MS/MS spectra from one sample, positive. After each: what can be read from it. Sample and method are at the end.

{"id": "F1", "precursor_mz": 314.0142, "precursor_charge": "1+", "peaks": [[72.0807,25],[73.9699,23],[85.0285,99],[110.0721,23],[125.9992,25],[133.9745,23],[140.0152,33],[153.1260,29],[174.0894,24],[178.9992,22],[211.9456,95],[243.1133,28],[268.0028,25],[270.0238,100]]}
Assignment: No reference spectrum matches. No confident formula. Neutral losses: CO2 to 270.0238. By mass alone: 85.0285 C4H5O2+, 72.0807 C4H10N+.

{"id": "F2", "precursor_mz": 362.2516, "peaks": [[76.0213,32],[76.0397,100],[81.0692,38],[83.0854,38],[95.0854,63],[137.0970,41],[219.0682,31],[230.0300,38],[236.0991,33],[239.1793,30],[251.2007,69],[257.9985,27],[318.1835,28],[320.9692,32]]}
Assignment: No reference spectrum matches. Candidate ion formulas, none certain: C18H36NO6+ 0.18. By mass alone: 137.0970 C9H13O+, 95.0854 C7H11+, 83.0854 C6H11+, 76.0397 C2H6NO2+.

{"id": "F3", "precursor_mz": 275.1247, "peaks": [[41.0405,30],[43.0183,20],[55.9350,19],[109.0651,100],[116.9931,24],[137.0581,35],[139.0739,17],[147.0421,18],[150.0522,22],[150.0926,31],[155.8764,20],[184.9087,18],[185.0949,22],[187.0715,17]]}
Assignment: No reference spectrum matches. No confident formula. By mass alone: 43.0183 C2H3O+.

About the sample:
Organism: Homo sapiens
MS platform: 6545 Q-TOF LC/MS
Title: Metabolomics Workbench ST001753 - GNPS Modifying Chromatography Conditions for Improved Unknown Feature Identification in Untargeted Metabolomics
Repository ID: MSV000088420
